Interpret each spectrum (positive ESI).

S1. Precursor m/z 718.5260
57.071 31
67.055 27
69.071 29
74.097 65 C4H12N+
81.070 104 C6H9+
93.070 34
95.086 179 C7H11+
97.101 27
107.086 53 C8H11+
109.101 92 C8H13+
119.085 40 C9H11+
121.101 69 C9H13+
123.117 88 C9H15+
125.060 26
133.101 39
135.117 61 C10H15+
136.062 999
137.066 61
137.132 70 C10H17+
147.117 26
149.133 74 C11H17+
153.055 22
159.117 31
161.132 28
163.148 78 C12H19+
173.133 22
175.148 25
177.164 27
189.163 26
191.179 82 C14H23+
199.148 20
217.772 21
231.210 22
523.449 23
583.469 30
718.517 61
Assignment: Best ion formula, uncertain: C43H68N5O4+. (p = 0.65). Eluted at 11.3 min.

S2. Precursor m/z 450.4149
55.963 19
57.071 132 C4H9+
71.086 28
73.029 19
74.097 999
75.100 44
85.101 19
89.060 341
98.984 32
133.086 146
177.112 21
232.804 18
239.148 70
303.318 36
303.351 23
333.374 19
447.412 18
Assignment: Best ion formula, uncertain: C25H56NO5+. (p = 0.66). Eluted at 11.3 min.

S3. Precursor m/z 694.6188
55.055 35
56.050 25
57.034 55 C3H5O+
57.071 999 C4H9+
58.074 46
59.050 655 C3H7O+
60.045 44
67.055 34
69.070 81 C5H9+
71.086 979 C5H11+
72.089 43
74.097 259
81.070 46 C6H9+
83.086 110 C6H11+
85.102 640 C6H13+
86.105 54
93.070 22
95.086 65 C7H11+
97.102 127 C7H13+
99.117 112 C7H15+
107.085 24
107.988 27
111.117 47 C8H15+
113.132 58 C8H17+
117.091 175 C6H13O2+
123.117 23
127.148 41 C9H19+
141.164 49 C10H21+
240.948 32
247.257 25
295.215 26
303.347 56
311.293 48
609.527 30
Assignment: Best ion formula, uncertain: C39H84NO8+. Likely class: Organooxygen compounds. (p = 0.89). Eluted at 11.3 min.

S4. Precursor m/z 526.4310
57.071 80 C4H9+
60.045 39
69.070 39
71.086 48 C5H11+
74.097 130
81.070 32
83.086 45 C6H11+
85.102 18
87.044 35
89.060 999
90.063 36
95.086 49 C7H11+
97.101 40
130.086 22
131.070 19
133.086 521
134.089 45
136.061 21
177.112 97
239.150 21
303.327 57
327.200 51
Assignment: Best ion formula, uncertain: C27H60NO8+. (p = 0.62). Eluted at 11.3 min.
Chance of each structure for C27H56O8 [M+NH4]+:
CCCCCCCCCCCCCOCCOCCOCCOCCOCCOCCOCCO, p=0.24
CC(C)CCCCCCCCCCOCCOCCOCCOCCOCCOCCOCCO, p=0.03
CCCCCCCCCCCC(C)OCCOCCOCCOCCOCCOCCOCCO (in silico), p=0.03
not listed, p=0.70

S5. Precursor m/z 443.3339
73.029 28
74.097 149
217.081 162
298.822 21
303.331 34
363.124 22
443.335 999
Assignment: The ion is C23H48NaO6+. This ion alone may not settle the call. Eluted at 11.3 min.

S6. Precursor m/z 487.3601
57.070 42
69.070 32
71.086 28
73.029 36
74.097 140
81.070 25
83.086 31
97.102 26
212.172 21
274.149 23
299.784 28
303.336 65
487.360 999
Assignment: The ion is C25H52NaO7+. This ion alone may not settle the call. Eluted at 11.4 min.

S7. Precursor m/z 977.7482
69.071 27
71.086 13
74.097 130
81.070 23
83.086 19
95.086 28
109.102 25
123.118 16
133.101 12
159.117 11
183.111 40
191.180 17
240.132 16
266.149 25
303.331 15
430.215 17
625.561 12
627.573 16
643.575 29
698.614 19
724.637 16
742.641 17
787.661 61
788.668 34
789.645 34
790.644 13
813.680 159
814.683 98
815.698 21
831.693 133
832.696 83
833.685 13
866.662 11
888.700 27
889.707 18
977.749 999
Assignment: Likely siloxane background ion. This scan alone may not settle the call. (p = 0.93). Eluted at 11.4 min.

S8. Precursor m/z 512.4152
57.070 73 C4H9+
71.086 46 C5H11+
74.097 162
87.045 27
89.060 999 C4H9O2+
102.045 31
107.966 26
109.101 32
110.958 27
133.086 528 C6H13O3+
134.090 36
177.112 108
247.060 35
258.780 29
303.342 54
327.197 35
425.459 29
484.508 28
Assignment: [M+NH4]+ of C26H54O8; a weak lead is Dodecylheptaglycol, CCCCCCCCCCCCOCCOCCOCCOCCOCCOCCOCCO or something close to it. (p = 0.57). Eluted at 11.4 min.
Chance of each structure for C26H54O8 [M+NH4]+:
Dodecylheptaglycol, CCCCCCCCCCCCOCCOCCOCCOCCOCCOCCOCCO, p=0.57
not listed, p=0.43

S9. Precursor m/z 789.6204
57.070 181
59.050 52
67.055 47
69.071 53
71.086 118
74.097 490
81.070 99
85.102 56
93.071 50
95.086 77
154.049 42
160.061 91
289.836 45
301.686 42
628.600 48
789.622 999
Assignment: By mass alone: 160.061 C6H10NO4+, 95.086 C7H11+, 93.071 C7H9+, 85.102 C6H13+, 81.070 C6H9+, 74.097 C4H12N+, 71.086 C5H11+, 69.071 C5H9+, 67.055 C5H7+, 59.050 C3H7O+, 57.070 C4H9+. Eluted at 11.4 min.

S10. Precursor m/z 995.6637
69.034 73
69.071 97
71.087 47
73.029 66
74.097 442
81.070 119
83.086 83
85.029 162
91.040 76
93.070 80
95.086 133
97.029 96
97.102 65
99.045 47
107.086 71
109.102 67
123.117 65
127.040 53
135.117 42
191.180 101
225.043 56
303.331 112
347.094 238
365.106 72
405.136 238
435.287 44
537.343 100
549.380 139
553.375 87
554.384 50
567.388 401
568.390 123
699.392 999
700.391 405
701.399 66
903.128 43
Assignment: By mass alone: 127.040 C6H7O3+, 123.117 C9H15+, 109.102 C8H13+, 107.086 C8H11+, 97.102 C7H13+, 97.029 C5H5O2+, 95.086 C7H11+, 93.070 C7H9+, 91.040 C3H7O3+, 85.029 C4H5O2+, 83.086 C6H11+, 81.070 C6H9+, 74.097 C4H12N+, 73.029 C3H5O2+, 69.071 C5H9+, 69.034 C4H5O+. Eluted at 11.4 min.

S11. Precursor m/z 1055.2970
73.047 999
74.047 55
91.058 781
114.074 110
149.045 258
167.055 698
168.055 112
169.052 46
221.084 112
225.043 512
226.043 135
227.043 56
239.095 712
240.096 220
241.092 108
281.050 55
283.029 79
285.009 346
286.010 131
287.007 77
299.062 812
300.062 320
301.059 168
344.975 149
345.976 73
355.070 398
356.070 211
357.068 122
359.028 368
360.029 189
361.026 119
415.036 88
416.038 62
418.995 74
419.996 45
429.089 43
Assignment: Likely siloxane background ion. (p = 0.95). Eluted at 11.4 min.

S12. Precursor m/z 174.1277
56.050 15 C3H6N+
57.034 18
57.071 15 C4H9+
73.029 34
106.065 28 C7H8N+
118.065 63 C8H8N+
120.081 23 C8H10N+
130.064 16
130.086 14
132.081 265 C9H10N+
133.084 29
135.827 14
144.081 21 C10H10N+
145.088 72 C10H11N+•
146.096 15
148.096 30
158.082 16
158.096 30 C11H12N+
159.104 73 C11H13N+•
174.128 999 C12H16N+ (precursor)
Assignment: Likely 2,2,4-Trimethyl-1,2-dihydroquinoline, CC1=CC(C)(C)Nc2ccccc21 (C12H15N, [M+H]+). Likely class: Quinolines and derivatives. (p = 0.84). Eluted at 11.4 min.
Chance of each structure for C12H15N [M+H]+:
2,2,4-Trimethyl-1,2-dihydroquinoline, CC1=CC(C)(C)Nc2ccccc21, p=0.84
not listed, p=0.16

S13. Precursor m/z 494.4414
54.951 35
57.071 196 C4H9+
69.070 31
71.086 46 C5H11+
74.097 999
75.100 56
81.070 27
83.086 40 C6H11+
85.101 40
87.044 29
89.060 648
95.086 30
97.101 22
109.102 23
133.086 337
177.112 57
270.315 68
271.319 28
283.175 76
289.952 22
298.348 25
458.336 23
Assignment: Best ion formula, uncertain: C27H60NO6+. (p = 0.81). Eluted at 11.4 min.

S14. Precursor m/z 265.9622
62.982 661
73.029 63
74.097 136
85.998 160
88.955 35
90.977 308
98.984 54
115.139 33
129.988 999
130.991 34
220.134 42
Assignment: Likely inorganic or metal-containing ion. (p = 0.80). Eluted at 11.4 min.

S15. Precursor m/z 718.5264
57.071 21
67.055 33
69.070 29
74.097 76 C4H12N+
81.070 90 C6H9+
83.086 19
93.070 35
95.086 197 C7H11+
105.070 29
107.086 47 C8H11+
109.101 105 C8H13+
119.086 32
121.101 55 C9H13+
123.117 74 C9H15+
125.060 29
133.101 31
135.117 65 C10H15+
136.062 999
137.067 41
137.132 57 C10H17+
145.101 24
147.117 22
149.133 60 C11H17+
153.054 18
159.117 30
161.132 26
163.148 81 C12H19+
173.133 19
175.148 24
177.164 29
189.164 19
191.179 88
199.148 29
217.776 45
231.211 25
718.517 59
Assignment: Best ion formula, uncertain: C43H68N5O4+. (p = 0.65). Eluted at 11.4 min.

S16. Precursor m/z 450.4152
57.071 148 C4H9+
71.086 20
74.097 999
75.100 36
85.101 23
89.060 356
98.985 28
133.086 186
151.097 22
177.111 29
237.215 22
239.148 88
303.310 27
303.349 27
408.937 23
Assignment: Best ion formula, uncertain: C25H56NO5+. (p = 0.66). Eluted at 11.4 min.

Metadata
Mass spectrometer: Q Exactive HF
Run details: run type: blank
Project: Tuebingen Forest Soil Meta-Metabolome
